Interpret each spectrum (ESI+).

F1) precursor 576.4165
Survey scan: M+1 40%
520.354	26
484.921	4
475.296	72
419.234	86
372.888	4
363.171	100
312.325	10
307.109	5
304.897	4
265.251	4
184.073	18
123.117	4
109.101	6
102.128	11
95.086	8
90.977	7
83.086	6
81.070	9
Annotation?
Candidate ion formulas, none certain: C34H59NO4P+ (80% of fragment height). Losses from the precursor: C4H8 to 520.354. Fragments with one fitting formula: 109.101 C8H13+, 102.128 C6H16N+, 95.086 C7H11+, 83.086 C6H11+, 81.070 C6H9+. Retention time: 447 s. CE 25.

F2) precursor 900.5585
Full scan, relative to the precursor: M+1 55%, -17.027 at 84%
623.502	100
601.518	5	C39H69O4+
339.289	36	C21H39O3+
337.271	6
184.073	6	C5H15NO4P+
146.981	7
135.116	4
133.101	5	C10H13+
131.085	4	C10H11+
119.085	4
109.101	4
97.101	5	C7H13+
95.086	8	C7H11+
93.070	4
91.055	6	C7H7+
86.096	6
81.070	8	C6H9+
79.055	4
Annotation?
C47H83NO13P+; most likely C47H79O13P as [M+NH4]+. No structure assigned. Likely class: Glycerophospholipids. Retention time: 447 s. CE 25.

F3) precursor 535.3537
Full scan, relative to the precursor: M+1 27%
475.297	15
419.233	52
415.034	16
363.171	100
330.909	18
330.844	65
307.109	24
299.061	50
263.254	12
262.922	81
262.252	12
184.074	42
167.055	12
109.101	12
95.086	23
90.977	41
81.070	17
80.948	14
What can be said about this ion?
Fragments with one fitting formula: 109.101 C8H13+, 95.086 C7H11+, 81.070 C6H9+. Retention time: 448 s. CE 25.

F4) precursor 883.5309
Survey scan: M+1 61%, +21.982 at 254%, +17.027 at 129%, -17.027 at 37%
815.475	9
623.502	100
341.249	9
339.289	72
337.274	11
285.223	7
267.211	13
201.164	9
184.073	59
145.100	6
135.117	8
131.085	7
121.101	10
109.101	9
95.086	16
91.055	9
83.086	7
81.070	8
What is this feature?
Fragments with one fitting formula: 135.117 C10H15+, 131.085 C10H11+, 121.101 C9H13+, 109.101 C8H13+, 95.086 C7H11+, 91.055 C7H7+, 83.086 C6H11+, 81.070 C6H9+. Retention time: 448 s. CE 25.

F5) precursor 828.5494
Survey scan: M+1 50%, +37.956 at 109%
828.550	8	precursor
769.475	11
645.483	8	C34H71NaO7P+
531.363	3
515.373	3
487.341	2
388.184	2
304.093	2
184.073	100
146.981	8	C2H5NaO4P+
86.097	9	C5H12N+
What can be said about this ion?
Best ion formula, uncertain: C46H80NNaO8P+. Retention time: 453 s. CE 25.

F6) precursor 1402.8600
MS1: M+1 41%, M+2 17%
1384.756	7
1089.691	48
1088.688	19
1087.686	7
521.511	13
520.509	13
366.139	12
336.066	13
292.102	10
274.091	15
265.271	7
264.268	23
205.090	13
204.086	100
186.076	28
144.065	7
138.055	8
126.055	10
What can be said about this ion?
C67H125N4O26+; most likely C67H121N3O26 as [M+NH4]+. No structure assigned. What was isolated is the M+1 isotope of that ion. Retention time: 455 s. CE 25.

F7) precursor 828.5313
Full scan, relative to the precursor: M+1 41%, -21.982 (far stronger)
769.475	7
645.481	8
599.463	3
531.365	5
515.369	6
503.332	4
487.339	5
388.184	5
376.114	2
329.111	4
304.090	6
184.073	100
146.982	13	C2H5NaO4P+
124.999	2
86.097	11	C5H12N+
Best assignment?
Best ion formula, uncertain: C42H80NNaO11P+. Another ion of the same compound would help confirm this. Retention time: 458 s. CE 25.

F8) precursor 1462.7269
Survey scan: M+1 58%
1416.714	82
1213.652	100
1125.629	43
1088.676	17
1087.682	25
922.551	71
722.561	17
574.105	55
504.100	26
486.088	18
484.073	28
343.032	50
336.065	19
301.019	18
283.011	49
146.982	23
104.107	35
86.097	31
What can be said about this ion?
Fragments with one fitting formula: 104.107 C5H14NO+, 86.097 C5H12N+. Retention time: 461 s. CE 25.

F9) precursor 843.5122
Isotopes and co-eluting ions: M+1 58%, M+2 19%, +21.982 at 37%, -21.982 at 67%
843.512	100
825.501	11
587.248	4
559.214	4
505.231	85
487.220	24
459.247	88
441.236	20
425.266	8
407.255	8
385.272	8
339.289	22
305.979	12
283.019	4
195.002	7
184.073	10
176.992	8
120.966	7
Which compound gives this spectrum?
C46H77NaO10P+; most likely C46H77O10P as [M+Na]+. No structure assigned. Retention time: 465 s. CE 25.

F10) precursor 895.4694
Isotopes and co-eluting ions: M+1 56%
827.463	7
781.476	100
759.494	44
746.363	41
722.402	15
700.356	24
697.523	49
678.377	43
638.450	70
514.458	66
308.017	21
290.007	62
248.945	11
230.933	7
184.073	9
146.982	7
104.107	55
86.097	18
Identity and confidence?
Fragments with one fitting formula: 104.107 C5H14NO+, 86.097 C5H12N+. Retention time: 467 s. CE 25.

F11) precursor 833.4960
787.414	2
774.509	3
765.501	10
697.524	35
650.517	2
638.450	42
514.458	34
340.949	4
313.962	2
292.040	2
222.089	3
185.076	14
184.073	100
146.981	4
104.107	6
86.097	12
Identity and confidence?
Fragments with one fitting formula: 104.107 C5H14NO+, 86.097 C5H12N+. Retention time: 467 s. CE 25.

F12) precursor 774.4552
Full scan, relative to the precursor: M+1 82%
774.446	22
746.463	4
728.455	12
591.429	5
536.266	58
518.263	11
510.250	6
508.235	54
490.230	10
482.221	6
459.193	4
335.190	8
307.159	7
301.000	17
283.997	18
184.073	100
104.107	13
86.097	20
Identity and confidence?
Fragments with one fitting formula: 104.107 C5H14NO+, 86.097 C5H12N+. Retention time: 469 s. CE 25.

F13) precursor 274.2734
274.273	100	precursor
256.263	1	C16H34NO+
106.086	1	C4H12NO2+
Identity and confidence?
Ion formula C16H36NO2+; adduct and structure open. A better scan would help confirm this. Retention time: 471 s. CE 25.
Possible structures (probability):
0.30 Palmitic acid, CCCCCCCCCCCCCCCC(=O)O as [M+NH4]+
0.13 Lauryldiethanolamine, CCCCCCCCCCCCN(CCO)CCO as [M+H]+
0.57 something else

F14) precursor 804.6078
184.073	100	C5H15NO4P+
86.097	4
Identity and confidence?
C44H87NO9P+; most likely C44H86NO9P as [M+H]+. No structure assigned. Likely class: Glycerophospholipids. The spectrum may be mixed. Retention time: 472 s. CE 25.

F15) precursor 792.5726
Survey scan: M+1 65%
733.420	3
464.222	4
463.218	3
436.190	4
435.187	4
339.289	22	C21H39O3+
311.257	20	C19H35O3+
238.084	3
185.077	3
184.073	100	C5H15NO4P+
162.955	3
104.107	3
86.097	6	C5H12N+
Annotation?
A weak lead: PC 34:1;O2, C42H82NO10P, [M+H]+. This spectrum alone may not be enough to confirm it. Retention time: 473 s. CE 25.

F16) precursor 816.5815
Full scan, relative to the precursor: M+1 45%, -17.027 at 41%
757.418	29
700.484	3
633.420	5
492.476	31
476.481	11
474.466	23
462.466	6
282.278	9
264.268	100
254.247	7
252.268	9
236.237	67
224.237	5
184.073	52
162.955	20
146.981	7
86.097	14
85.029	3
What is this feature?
Losses from the precursor: C12H20O10 to 492.476. Fragments with one fitting formula: 86.097 C5H12N+. Retention time: 474 s. CE 25.

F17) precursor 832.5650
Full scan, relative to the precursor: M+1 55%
773.506	4
764.462	5
649.516	3
184.073	100	C5H15NO4P+
146.981	2
86.097	6	C5H12N+
Annotation?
Best ion formula, uncertain: C44H83NO11P+. Likely class: Glycerophospholipids. Retention time: 475 s. CE 25.
Possible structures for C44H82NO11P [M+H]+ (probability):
0.10 p-isopgf2-pc, CCCCCCCCCCCCCCCC(=O)OCC(COP(=O)([O-])OCC[N+](C)(C)C)OC(=O)CCCC=CCC1C(O)CC(O)C1C=CC(O)CCCCC
0.03 CCCCCCCCCCCCCCCC(=O)OC(COC(=O)CCCCCCC1C(O)CC(=O)C1C=CC(O)CCCCC)COP(=O)([O-])OCC[N+](C)(C)C
0.87 something else

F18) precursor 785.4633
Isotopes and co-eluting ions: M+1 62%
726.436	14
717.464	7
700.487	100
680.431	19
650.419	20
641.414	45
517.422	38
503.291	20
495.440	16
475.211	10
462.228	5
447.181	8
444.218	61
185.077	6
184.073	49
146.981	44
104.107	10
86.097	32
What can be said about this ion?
Fragments with one fitting formula: 104.107 C5H14NO+, 86.097 C5H12N+. Retention time: 477 s. CE 25.

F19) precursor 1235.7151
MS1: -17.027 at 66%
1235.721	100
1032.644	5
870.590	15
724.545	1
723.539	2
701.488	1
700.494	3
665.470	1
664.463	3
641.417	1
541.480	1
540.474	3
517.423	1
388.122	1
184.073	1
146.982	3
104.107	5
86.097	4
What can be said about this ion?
Fragments with one fitting formula: 104.107 C5H14NO+, 86.097 C5H12N+. Retention time: 478 s. CE 25.

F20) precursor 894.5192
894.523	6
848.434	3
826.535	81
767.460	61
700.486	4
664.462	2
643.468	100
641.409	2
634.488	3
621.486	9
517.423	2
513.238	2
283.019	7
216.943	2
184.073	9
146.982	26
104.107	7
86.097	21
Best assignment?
Fragments with one fitting formula: 104.107 C5H14NO+, 86.097 C5H12N+. Retention time: 480 s. CE 25.

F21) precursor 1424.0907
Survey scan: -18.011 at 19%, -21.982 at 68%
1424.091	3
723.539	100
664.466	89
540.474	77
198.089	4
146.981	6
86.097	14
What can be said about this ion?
Best ion formula, uncertain: C78H154N4NaO12P2+. Another ion of the same compound would help confirm this. Much of the strong signal is not assigned to this ion. Retention time: 481 s. CE 25.

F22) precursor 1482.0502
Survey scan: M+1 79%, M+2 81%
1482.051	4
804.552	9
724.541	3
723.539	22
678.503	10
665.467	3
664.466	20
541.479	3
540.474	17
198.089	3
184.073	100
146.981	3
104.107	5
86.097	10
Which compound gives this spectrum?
Fragments with one fitting formula: 104.107 C5H14NO+, 86.097 C5H12N+. Retention time: 482 s. CE 25.

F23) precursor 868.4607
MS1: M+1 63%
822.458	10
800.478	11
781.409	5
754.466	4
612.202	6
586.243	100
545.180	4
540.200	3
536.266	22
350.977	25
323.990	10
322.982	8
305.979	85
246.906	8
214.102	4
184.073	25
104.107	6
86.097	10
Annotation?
Losses from the precursor: CH2O2 to 822.458. Fragments with one fitting formula: 104.107 C5H14NO+, 86.097 C5H12N+. Retention time: 482 s. CE 25.

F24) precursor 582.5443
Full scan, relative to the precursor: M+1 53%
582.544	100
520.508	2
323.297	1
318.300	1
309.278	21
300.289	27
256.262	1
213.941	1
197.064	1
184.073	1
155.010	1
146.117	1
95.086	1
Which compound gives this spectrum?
Ion formula C36H72NO4+; adduct and structure open. Retention time: 482 s. CE 25.

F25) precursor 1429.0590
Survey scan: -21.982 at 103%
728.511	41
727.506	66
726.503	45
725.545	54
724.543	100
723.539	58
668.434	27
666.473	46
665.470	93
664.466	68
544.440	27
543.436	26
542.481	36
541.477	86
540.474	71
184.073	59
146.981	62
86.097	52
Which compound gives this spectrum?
Fragments with one fitting formula: 86.097 C5H12N+. Retention time: 482 s. CE 25.

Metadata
Source: Homo sapiens
Mass spectrometer: ABI Sciex 6600 TripleTOF
Study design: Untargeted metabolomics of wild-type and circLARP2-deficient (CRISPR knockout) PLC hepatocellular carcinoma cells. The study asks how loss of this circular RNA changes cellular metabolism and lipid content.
Genotype: circLARP2 knockout
Strain: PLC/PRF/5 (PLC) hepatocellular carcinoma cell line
Material: Cultured cells
This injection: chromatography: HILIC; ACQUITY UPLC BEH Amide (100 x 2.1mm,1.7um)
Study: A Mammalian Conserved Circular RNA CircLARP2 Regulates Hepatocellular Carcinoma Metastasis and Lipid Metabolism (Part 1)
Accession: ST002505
